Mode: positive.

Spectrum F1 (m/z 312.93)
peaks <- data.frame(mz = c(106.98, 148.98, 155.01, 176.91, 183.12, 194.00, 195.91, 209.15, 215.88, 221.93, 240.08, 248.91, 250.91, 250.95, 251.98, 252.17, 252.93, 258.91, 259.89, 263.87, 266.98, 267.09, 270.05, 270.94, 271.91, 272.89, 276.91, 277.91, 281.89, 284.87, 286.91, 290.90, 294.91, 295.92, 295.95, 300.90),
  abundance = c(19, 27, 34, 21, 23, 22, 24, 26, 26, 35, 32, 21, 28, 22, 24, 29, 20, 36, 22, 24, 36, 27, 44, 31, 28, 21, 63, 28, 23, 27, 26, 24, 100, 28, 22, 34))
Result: Likely inorganic or metal-containing ion. Estimated probability 0.65. Observed at 1262 s.

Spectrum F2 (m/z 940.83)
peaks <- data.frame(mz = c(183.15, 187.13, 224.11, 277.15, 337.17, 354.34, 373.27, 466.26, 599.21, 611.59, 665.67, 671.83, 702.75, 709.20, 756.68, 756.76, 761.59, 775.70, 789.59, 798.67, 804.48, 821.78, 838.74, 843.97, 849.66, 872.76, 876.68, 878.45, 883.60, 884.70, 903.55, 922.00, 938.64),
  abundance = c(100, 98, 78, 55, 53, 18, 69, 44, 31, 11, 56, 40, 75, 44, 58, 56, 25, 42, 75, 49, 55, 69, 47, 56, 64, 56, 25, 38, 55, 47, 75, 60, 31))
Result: Ion formula probably C60H110NO6+. Observed at 1274 s.

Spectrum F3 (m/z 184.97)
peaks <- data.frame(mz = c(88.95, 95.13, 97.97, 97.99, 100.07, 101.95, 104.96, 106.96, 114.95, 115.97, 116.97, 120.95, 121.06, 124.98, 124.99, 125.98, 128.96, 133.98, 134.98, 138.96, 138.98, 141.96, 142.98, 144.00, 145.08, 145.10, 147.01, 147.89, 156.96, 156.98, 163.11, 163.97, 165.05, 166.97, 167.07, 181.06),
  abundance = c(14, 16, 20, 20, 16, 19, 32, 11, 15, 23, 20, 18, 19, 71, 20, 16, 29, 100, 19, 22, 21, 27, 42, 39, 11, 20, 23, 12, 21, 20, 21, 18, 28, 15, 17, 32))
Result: Likely inorganic or metal-containing ion. Estimated probability 0.65. Observed at 1309 s.

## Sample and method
Sample origin: Mus musculus
Instrument: maXis
This injection: material: brain
Project: Autism MIA mouse model 20140808
